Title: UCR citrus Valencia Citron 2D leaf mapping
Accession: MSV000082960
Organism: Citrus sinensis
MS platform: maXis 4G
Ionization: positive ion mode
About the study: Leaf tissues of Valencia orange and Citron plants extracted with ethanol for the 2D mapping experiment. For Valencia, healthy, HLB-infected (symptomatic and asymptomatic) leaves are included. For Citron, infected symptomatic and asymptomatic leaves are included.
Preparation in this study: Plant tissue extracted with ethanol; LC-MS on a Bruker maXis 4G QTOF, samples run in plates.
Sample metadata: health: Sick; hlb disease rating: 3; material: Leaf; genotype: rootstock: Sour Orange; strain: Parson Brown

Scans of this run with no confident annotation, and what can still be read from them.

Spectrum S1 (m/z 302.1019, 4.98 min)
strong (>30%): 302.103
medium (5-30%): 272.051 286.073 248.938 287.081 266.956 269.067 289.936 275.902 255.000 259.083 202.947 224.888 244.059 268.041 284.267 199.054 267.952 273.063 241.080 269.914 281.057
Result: Best ion formula, uncertain: C16H16NO5+.

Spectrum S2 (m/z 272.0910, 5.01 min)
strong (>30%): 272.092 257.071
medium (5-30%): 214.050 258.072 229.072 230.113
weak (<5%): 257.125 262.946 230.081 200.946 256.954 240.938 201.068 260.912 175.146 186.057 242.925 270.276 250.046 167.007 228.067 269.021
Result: Composition C15H14NO4+; not identified further. This scan alone may not settle the call.

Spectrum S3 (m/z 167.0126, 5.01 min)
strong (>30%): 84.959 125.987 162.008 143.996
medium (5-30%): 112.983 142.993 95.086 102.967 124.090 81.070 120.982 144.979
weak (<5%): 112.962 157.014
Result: Reads as inorganic or metal-containing ion. Confidence 0.80.

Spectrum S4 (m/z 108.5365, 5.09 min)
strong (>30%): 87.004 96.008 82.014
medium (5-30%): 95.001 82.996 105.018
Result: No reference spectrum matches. No confident formula.

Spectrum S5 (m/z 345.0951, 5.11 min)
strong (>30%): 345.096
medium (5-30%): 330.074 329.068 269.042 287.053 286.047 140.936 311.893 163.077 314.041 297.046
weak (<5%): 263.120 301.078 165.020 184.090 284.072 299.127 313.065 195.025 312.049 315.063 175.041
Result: Best ion formula, uncertain: C18H17O7+.

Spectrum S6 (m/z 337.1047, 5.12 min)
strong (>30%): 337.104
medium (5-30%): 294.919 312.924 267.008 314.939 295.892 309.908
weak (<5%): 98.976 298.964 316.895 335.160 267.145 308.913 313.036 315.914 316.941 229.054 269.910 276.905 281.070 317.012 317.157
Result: Best ion formula, uncertain: C18H18NaO5+. Another ion of the same compound would help confirm this.

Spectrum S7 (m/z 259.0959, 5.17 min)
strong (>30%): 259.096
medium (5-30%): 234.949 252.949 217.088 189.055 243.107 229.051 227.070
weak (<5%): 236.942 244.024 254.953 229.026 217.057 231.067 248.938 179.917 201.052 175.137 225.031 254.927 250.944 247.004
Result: Best ion formula, uncertain: C15H15O4+.

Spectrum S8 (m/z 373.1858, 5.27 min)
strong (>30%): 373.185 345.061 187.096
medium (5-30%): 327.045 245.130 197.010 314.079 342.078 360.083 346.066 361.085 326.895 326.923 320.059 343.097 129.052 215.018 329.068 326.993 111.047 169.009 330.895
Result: Composition C18H29O8+; not identified further. This scan alone may not settle the call. Much of the strong signal is not assigned to this ion.

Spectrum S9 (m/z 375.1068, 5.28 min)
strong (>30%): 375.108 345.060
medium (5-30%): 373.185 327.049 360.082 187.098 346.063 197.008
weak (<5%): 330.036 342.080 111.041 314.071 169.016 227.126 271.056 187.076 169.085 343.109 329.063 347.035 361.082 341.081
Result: Likely formula C19H18O8 ([M+H]+, ion C19H19O8+). This scan alone may not settle the call. Confidence 0.77.
Annotated peaks: 169.085 = C9H13O3+ | 187.076 = C12H11O2+ | 197.008 = C8H5O6+ | 327.049 = C17H11O7+ loss of C2H8O | 329.063 = C17H13O7+ loss of C2H6O | 345.060 = C17H13O8+ loss of C2H6 | 375.108 = C19H19O8+ precursor

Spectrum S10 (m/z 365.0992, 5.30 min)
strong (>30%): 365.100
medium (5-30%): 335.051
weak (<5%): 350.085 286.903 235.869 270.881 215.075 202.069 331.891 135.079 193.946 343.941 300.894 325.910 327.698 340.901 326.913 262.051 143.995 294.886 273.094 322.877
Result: Composition C19H18NaO6+; not identified further. This scan alone may not settle the call.

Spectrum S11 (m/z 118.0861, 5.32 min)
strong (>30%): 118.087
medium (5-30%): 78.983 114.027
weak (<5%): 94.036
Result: Best ion formula, uncertain: C5H12NO2+.

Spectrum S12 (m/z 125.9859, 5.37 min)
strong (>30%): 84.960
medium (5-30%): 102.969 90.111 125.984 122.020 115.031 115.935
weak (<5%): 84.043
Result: Reads as calcium adduct ion (CaC3H4NO2+). Confidence 0.65.

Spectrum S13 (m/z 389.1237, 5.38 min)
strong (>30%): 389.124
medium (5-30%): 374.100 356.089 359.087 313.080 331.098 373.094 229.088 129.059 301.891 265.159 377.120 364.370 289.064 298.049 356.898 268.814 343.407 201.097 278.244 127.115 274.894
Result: Composition C20H21O8+; not identified further. This scan alone may not settle the call.

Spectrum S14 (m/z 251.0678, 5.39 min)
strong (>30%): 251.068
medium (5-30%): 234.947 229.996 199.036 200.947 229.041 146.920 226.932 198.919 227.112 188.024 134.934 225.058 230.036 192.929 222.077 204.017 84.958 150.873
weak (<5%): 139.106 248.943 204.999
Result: Best ion formula, uncertain: C14H12NaO3+. Another ion of the same compound would help confirm this.

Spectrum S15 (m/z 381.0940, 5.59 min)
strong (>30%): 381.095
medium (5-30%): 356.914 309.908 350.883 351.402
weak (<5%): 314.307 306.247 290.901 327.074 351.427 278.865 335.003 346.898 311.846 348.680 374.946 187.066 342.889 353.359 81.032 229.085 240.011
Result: Best ion formula, uncertain: C19H18NaO7+. This scan alone may not settle the call.

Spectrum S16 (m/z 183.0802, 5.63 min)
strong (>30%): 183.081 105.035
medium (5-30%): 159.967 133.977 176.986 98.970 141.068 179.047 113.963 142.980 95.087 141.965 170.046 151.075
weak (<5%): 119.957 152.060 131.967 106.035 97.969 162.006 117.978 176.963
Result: Best ion formula, uncertain: C13H11O+.

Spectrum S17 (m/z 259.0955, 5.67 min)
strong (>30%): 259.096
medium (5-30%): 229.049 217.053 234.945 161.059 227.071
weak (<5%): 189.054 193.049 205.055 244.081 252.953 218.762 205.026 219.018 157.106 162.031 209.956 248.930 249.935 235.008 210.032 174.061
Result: Best ion formula, uncertain: C15H15O4+.

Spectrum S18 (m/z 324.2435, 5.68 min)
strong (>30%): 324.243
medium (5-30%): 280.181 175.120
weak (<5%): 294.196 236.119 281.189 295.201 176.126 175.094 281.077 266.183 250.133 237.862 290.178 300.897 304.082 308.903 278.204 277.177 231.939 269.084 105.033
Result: Likely 4-[4-(diethylamino)benzenecarboximidoyl]-N,N-diethylaniline, CCN(CC)c1ccc(C(=N)c2ccc(N(CC)CC)cc2)cc1 (C21H29N3, [M+H]+). Confidence 0.72.
Annotated peaks: 280.181 = C18H22N3+ loss of C3H8 | 294.196 = C19H24N3+ loss of C2H6 | 324.243 = C21H30N3+ precursor
Ranked candidates for C21H29N3 [M+H]+: 4-[4-(diethylamino)benzenecarboximidoyl]-N,N-diethylaniline, CCN(CC)c1ccc(C(=N)c2ccc(N(CC)CC)cc2)cc1 (0.72) | something else (0.28)

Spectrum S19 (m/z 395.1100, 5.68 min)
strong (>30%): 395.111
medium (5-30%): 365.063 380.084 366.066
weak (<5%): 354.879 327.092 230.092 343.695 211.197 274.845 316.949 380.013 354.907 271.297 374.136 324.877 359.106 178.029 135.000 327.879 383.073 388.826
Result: Likely formula C20H20O7 ([M+Na]+, ion C20H20NaO7+). Likely class: Flavonoids. Confidence 0.76.
Annotated peaks: 365.063 = C18H14NaO7+ loss of C2H6 | 395.111 = C20H20NaO7+ precursor

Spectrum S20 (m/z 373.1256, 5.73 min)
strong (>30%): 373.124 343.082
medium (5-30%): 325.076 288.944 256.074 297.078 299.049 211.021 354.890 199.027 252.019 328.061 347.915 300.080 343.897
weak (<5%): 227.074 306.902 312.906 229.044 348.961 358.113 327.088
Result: Tentatively Tangeritin, COc1ccc(-c2cc(=O)c3c(OC)c(OC)c(OC)c(OC)c3o2)cc1 or a related isomer (C20H20O7, [M+H]+). This scan alone may not settle the call. Confidence 0.51.
Annotated peaks: 297.078 = C17H13O5+ loss of C3H8O2 | 327.088 = C18H15O6+ loss of C2H6O | 343.082 = C18H15O7+ loss of C2H6 | 373.124 = C20H21O7+ precursor
Ranked candidates for C20H20O7 [M+H]+: Tangeritin, COc1ccc(-c2cc(=O)c3c(OC)c(OC)c(OC)c(OC)c3o2)cc1 (0.23) | something else (0.77)

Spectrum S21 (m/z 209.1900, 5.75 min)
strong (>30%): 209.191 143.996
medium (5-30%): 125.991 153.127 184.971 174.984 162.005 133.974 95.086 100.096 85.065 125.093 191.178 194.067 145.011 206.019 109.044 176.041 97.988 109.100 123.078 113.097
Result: Best ion formula, uncertain: C14H25O+.

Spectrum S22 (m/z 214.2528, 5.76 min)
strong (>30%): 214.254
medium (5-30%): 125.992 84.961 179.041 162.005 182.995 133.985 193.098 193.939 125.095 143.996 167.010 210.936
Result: Best ion formula, uncertain: C14H32N+.
